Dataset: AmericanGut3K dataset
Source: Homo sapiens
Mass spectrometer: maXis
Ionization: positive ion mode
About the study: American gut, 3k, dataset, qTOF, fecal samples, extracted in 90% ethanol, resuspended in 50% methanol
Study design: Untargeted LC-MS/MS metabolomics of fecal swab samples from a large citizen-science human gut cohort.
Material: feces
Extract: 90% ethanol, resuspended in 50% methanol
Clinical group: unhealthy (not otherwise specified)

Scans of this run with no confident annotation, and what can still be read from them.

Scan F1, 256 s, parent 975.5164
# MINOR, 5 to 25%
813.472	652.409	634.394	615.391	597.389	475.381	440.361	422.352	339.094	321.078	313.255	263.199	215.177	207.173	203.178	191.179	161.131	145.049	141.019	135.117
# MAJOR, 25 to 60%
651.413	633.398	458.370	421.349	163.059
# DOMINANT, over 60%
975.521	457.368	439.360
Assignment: Losses from the precursor: C12H20O10 to 651.413. Small ions: 135.117 C10H15+. No confident formula. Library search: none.

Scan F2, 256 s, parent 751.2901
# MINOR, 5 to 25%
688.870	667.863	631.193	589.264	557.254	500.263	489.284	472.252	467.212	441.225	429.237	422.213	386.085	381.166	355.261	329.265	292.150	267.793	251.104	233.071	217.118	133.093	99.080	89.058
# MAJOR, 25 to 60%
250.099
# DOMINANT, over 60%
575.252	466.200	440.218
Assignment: Likely formula C39H43FN2O12 ([M+H]+, ion C39H44FN2O12+). This scan alone may not settle the call.
Annotated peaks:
  m/z 89.058 C4H9O2+
  m/z 99.080 C6H11O+
  m/z 250.099 C17H13FN+
  m/z 575.252 C33H36FN2O6+

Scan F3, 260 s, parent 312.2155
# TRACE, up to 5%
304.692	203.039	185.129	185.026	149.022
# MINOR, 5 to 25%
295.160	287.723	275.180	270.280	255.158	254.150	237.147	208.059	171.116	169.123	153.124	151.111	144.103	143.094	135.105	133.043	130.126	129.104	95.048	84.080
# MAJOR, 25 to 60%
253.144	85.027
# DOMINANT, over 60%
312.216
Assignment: Likely formula C17H29NO4 ([M+H]+, ion C17H30NO4+).

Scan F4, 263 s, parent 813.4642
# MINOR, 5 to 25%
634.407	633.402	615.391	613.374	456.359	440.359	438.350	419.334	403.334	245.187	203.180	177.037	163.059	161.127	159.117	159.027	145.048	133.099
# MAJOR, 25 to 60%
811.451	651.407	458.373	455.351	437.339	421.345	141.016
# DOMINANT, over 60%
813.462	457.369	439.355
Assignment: Ion formula probably C42H69O15+.
Annotated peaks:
  m/z 133.099 C10H13+
  m/z 141.016 C6H5O4+
  m/z 145.048 C6H9O4+
  m/z 159.027 C6H7O5+
  m/z 163.059 C6H11O5+
  m/z 177.037 C6H9O6+
  m/z 245.187 C17H25O+
  m/z 403.334 C30H43+
  m/z 419.334 C23H47O6+
  m/z 437.339 C30H45O2+
  m/z 439.355 C30H47O2+
  m/z 455.351 C30H47O3+
  m/z 613.374 C29H57O13+
  m/z 615.391 C29H59O13+
  m/z 633.402 C29H61O14+
  m/z 651.407 C36H59O10+
  m/z 813.462 precursor
Ranked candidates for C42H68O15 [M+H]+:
  Kudzusaponin SA1, CC1(C)CC2C3=CCC4C5(C)CCC(OC6OC(C(=O)O)C(O)C(O)C6OC6OC(CO)C(O)C(O)C6O)C(C)(CO)C5CCC4(C)C3(C)CCC2(C)C(O)C1O: 0.22
  something else: 0.78

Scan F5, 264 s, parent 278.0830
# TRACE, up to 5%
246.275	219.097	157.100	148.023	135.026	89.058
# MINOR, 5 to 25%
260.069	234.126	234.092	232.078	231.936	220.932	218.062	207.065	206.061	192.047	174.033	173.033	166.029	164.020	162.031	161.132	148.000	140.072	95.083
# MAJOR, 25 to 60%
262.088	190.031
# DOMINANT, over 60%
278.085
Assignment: Losses from the precursor: CO2 to 234.092, CH2O2 to 232.078, C2H4O2 to 218.062. Formula candidates: C14H16NO3S+ (score 0.66, explains 66%). The first would be C14H15NO3S as [M+H]+. If C14H16NO3S+: fragment formulas: 234.092 C13H16NOS+, 232.078 C13H14NOS+, 218.062 C12H12NOS+, 206.061 C11H12NOS+, 192.047 C10H10NOS+, 190.031 C10H8NOS+, 157.100 C12H13+, 135.026 C8H7S+. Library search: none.

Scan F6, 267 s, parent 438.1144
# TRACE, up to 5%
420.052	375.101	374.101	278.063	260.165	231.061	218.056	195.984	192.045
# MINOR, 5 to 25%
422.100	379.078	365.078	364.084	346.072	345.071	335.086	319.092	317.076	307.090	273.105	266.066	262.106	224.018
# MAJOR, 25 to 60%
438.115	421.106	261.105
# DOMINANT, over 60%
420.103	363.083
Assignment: Losses from the precursor: H2O to 420.103, C2H5NO2 to 363.083. No confident formula. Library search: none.

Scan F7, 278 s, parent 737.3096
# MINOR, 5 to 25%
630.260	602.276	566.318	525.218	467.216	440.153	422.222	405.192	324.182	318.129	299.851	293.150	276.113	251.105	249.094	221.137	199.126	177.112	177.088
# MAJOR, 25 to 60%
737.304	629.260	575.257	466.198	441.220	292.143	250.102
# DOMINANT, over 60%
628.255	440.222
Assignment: Likely formula C39H45FN2O11 ([M+H]+, ion C39H46FN2O11+). Class: Pyrroles. This scan alone may not settle the call.
Annotated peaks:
  m/z 177.088 C11H13O2+
  m/z 249.094 C10H17O7+
  m/z 250.102 C17H13FN+
  m/z 422.222 C30H29FN+
  m/z 737.304 precursor

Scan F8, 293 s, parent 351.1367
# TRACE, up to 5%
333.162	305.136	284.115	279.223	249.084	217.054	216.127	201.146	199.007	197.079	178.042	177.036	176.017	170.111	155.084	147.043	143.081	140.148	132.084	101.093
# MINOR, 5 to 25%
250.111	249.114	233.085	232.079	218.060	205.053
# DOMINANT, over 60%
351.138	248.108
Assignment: Formula candidates: C17H23N2O4S+ (score 0.42, explains 84%). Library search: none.

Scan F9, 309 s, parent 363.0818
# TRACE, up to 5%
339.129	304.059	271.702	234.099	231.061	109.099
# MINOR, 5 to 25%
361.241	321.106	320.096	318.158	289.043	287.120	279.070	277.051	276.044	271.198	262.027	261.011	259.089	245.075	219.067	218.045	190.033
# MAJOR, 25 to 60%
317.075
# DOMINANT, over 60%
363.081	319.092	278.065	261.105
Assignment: Losses from the precursor: CO2 to 319.092, CH2O2 to 317.075. Formula candidates: C17H19N2O3S2+ (score 0.71, explains 79%). The first would be C17H18N2O3S2 as [M+H]+. If C17H19N2O3S2+: fragments: 319.092 C16H19N2OS2+, 317.075 C16H17N2OS2+, 289.043 C14H13N2OS2+, 287.120 C16H19N2OS+, 278.065 C14H16NOS2+, 276.044 C17H10NOS+, 261.105 C14H17N2OS+, 261.011 C12H9N2OS2+, 231.061 C9H15N2OS2+, 190.033 C7H12NOS2+, 109.099 C8H13+. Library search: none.

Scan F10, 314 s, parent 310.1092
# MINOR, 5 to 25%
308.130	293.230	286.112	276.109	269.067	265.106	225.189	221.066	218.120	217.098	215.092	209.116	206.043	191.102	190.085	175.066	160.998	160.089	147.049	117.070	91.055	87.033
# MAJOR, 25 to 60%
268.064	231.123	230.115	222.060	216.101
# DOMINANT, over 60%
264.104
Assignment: Losses from the precursor: CH2O2 to 264.104. Formula candidates: C15H20NO4S+ (score 0.53, explains 70%). The first would be C15H19NO4S as [M+H]+. If C15H20NO4S+: fragments: 268.064 C12H14NO4S+, 264.104 C14H18NO2S+, 230.115 C14H16NO2+, 216.101 C13H14NO2+, 209.116 C12H17O3+, 206.043 C10H8NO4+, 190.085 C11H12NO2+, 117.070 C9H9+, 91.055 C7H7+. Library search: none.

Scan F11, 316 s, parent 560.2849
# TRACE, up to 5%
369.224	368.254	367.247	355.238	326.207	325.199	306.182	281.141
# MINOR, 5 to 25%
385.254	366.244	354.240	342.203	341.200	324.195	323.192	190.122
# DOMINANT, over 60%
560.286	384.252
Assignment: Losses from the precursor: C6H8O6 to 384.252. Formula candidates: C30H42NO9+ (score 0.17, explains 100%). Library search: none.

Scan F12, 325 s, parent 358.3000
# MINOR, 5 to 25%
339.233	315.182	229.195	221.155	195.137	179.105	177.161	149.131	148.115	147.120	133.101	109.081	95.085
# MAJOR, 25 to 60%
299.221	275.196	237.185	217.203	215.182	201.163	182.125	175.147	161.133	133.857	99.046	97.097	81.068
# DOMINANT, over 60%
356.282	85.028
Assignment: Small ions: 149.131 C11H17+, 95.085 C7H11+. No confident formula. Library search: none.

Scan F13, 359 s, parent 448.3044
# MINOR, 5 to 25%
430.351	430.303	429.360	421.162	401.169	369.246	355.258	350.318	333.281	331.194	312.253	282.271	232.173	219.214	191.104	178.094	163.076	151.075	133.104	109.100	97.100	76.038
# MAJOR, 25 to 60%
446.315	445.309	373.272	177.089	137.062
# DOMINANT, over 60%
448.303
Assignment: Ion formula probably C26H42NO5+.

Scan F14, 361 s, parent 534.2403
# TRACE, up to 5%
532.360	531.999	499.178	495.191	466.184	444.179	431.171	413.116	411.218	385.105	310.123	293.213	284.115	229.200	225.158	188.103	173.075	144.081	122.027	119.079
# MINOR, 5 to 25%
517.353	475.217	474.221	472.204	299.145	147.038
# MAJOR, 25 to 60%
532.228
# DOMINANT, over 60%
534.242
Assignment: Small ions: 119.079 C4H11N2O2+. No confident formula. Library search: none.

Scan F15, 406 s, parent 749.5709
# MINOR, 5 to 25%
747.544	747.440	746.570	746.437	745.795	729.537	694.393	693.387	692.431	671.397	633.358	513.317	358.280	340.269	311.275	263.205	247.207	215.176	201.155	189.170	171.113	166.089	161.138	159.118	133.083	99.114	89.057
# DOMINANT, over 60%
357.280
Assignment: The ion is C48H77O6+. This scan alone may not settle the call.
